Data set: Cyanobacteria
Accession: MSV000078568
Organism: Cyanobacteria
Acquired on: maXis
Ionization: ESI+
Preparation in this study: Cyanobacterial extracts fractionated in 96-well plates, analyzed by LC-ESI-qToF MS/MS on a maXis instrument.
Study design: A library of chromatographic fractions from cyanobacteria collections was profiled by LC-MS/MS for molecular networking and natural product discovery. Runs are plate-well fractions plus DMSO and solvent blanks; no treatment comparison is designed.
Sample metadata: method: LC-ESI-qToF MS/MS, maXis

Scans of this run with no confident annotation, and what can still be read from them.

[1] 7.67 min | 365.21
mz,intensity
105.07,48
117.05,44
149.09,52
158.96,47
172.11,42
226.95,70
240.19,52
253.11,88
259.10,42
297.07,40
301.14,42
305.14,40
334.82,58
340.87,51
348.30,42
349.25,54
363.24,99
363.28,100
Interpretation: Ion formula probably C22H30NaO3+. Another ion of the same compound would help confirm this.

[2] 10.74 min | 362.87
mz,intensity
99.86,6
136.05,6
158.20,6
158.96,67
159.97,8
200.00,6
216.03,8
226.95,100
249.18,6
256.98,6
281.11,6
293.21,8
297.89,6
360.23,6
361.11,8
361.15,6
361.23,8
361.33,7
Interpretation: Likely inorganic or metal-containing ion.

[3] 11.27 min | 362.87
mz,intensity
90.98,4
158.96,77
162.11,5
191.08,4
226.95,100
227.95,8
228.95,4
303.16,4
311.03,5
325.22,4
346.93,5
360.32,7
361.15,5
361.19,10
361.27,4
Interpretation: Likely inorganic or metal-containing ion.

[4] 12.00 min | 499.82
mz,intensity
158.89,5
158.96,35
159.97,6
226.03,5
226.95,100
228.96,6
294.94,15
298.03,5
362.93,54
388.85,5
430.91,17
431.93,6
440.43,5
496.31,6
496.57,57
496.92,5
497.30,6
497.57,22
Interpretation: Likely inorganic or metal-containing ion.
